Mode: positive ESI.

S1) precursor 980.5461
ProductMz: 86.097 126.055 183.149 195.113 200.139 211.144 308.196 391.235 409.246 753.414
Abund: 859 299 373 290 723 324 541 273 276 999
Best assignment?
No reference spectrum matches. No confident formula. Small ions: 126.055 C6H8NO2+, 86.097 C5H12N+. Often a marker: 86.097 (leucine or isoleucine immonium); isomers are possible. Retention time: 2.4 min.

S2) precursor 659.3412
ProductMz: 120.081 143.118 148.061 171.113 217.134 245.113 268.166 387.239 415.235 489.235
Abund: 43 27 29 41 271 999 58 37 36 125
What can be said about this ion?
Likely CC(NC(=O)C(N)C(C)C)C(=O)N1CCCC1C(=O)NC(Cc1ccccc1)C(=O)N1CCCC1C(=O)NC(CCC(=O)O)C(=O)O or a close isomer (C32H46N6O9, [M+H]+). Retention time: 2.4 min.
Peaks: 489.235: C24H33N4O7+; 268.166: C13H22N3O3+; 245.113: C10H17N2O5+; 217.134: C13H17N2O+; 171.113: C8H15N2O2+; 120.081: C8H10N+
Ranked candidates for C32H46N6O9 [M+H]+: CC(NC(=O)C(N)C(C)C)C(=O)N1CCCC1C(=O)NC(Cc1ccccc1)C(=O)N1CCCC1C(=O)NC(CCC(=O)O)C(=O)O: 0.79; other: 0.21

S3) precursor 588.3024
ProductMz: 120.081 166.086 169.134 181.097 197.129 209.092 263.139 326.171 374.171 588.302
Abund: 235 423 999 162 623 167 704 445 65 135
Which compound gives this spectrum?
Likely CC(C)C(NC(=O)C1CCCN1)C(=O)NC(CCC(=O)O)C(=O)N1CCCC1C(=O)NC(Cc1ccccc1)C(=O)O or a close isomer (C29H41N5O8, [M+H]+). Retention time: 2.4 min.
Peaks: 588.302: precursor; 374.171: C19H24N3O5+; 326.171: C15H24N3O5+; 263.139: C14H19N2O3+; 209.092: C10H13N2O3+; 197.129: C10H17N2O2+; 181.097: C9H13N2O2+; 169.134: C9H17N2O+; 166.086: C9H12NO2+; 120.081: C8H10N+
Ranked candidates for C29H41N5O8 [M+H]+: CC(C)C(NC(=O)C1CCCN1)C(=O)NC(CCC(=O)O)C(=O)N1CCCC1C(=O)NC(Cc1ccccc1)C(=O)O: 0.79; other: 0.21

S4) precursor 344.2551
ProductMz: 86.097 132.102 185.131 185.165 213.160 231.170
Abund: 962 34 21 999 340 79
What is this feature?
Tentatively Val-Leu-Ile, CCC(C)C(NC(=O)C(CC(C)C)NC(=O)C(N)C(C)C)C(=O)O or a related isomer (C17H33N3O4, [M+H]+). Retention time: 2.5 min.
Peaks: 231.170: C11H23N2O3+; 213.160: C11H21N2O2+; 185.165: C10H21N2O+; 86.097: C5H12N+

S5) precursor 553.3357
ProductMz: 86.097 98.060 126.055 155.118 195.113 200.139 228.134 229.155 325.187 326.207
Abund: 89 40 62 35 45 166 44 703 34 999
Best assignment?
Tentatively CCC(C)C(NC(=O)C(N)CC(N)=O)C(=O)N1CCCC1C(=O)N1CCCC1C(=O)NC(CC(C)C)C(=O)O or a related isomer (C26H44N6O7, [M+H]+). Retention time: 2.5 min.
Peaks: 326.207: C16H28N3O4+; 229.155: C11H21N2O3+; 228.134: C10H18N3O3+; 200.139: C9H18N3O2+; 195.113: C10H15N2O2+; 126.055: C6H8NO2+; 98.060: C5H8NO+; 86.097: C5H12N+
Ranked candidates for C26H44N6O7 [M+H]+: CCC(C)C(NC(=O)C(N)CC(N)=O)C(=O)N1CCCC1C(=O)N1CCCC1C(=O)NC(CC(C)C)C(=O)O: 0.30; CCC(C)C(NC(=O)C1CCCN1C(=O)C1CCCN1C(=O)C(NC(=O)C(N)CC(N)=O)C(C)CC)C(=O)O (in silico): 0.10; other: 0.60

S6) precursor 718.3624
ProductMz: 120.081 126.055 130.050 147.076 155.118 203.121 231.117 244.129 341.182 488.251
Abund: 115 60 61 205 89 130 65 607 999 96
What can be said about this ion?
Tentatively CSCCC(NC(=O)C(N)C(C)C)C(=O)NC(Cc1ccccc1)C(=O)N1CCCC1C(=O)N1CCCC1C(=O)NC(CCC(N)=O)C(=O)O or a related isomer (C34H51N7O8S, [M+H]+). Retention time: 2.5 min.
Peaks: 341.182: C15H25N4O5+; 244.129: C10H18N3O4+; 203.121: C9H19N2OS+; 155.118: C8H15N2O+; 147.076: C5H11N2O3+; 130.050: C5H8NO3+; 126.055: C6H8NO2+; 120.081: C8H10N+
Ranked candidates for C34H51N7O8S [M+H]+: CSCCC(NC(=O)C(N)C(C)C)C(=O)NC(Cc1ccccc1)C(=O)N1CCCC1C(=O)N1CCCC1C(=O)NC(CCC(N)=O)C(=O)O: 0.56; other: 0.44

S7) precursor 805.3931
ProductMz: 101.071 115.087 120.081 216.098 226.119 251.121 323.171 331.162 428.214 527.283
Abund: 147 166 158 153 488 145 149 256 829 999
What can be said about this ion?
C37H57N8O10S+; most likely C37H56N8O10S as [M+H]+. No structure assigned. Retention time: 2.5 min.
Peaks: 226.119: C10H16N3O3+; 216.098: C8H14N3O4+; 120.081: C8H10N+; 115.087: C5H11N2O+; 101.071: C4H9N2O+
Ranked candidates for C37H56N8O10S [M+H]+: CSCCC(N)C(=O)NC(Cc1ccccc1)C(=O)N1CCCC1C(=O)N1CCCC1C(=O)NC(CCC(N)=O)C(=O)NC(CO)C(=O)NC(C(=O)O)C(C)C (in silico): 0.19; other: 0.81

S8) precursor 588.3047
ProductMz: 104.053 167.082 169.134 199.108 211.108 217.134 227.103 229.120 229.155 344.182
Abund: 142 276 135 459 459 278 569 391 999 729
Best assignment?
C29H42N5O8+; most likely C29H41N5O8 as [M+H]+. No structure assigned. A better scan would help confirm this. Retention time: 2.6 min.
Peaks: 344.182: C15H26N3O6+; 229.155: C11H21N2O3+; 227.103: C10H15N2O4+; 217.134: C13H17N2O+; 211.108: C10H15N2O3+; 199.108: C9H15N2O3+; 169.134: C9H17N2O+; 167.082: C8H11N2O2+
Ranked candidates for C29H41N5O8 [M+H]+: CC(C)C(NC(=O)C1CCCN1)C(=O)NC(CCC(=O)O)C(=O)N1CCCC1C(=O)NC(Cc1ccccc1)C(=O)O: 0.35; other: 0.65

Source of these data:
Sample origin: Bacillus cereus
Mass spectrometer: Q Exactive
Preparation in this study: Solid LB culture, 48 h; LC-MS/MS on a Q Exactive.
Genotype: tasA mutant
Medium: LB agar
Strain: AH187
Time: 48 h
Data set: Baccereus
Repository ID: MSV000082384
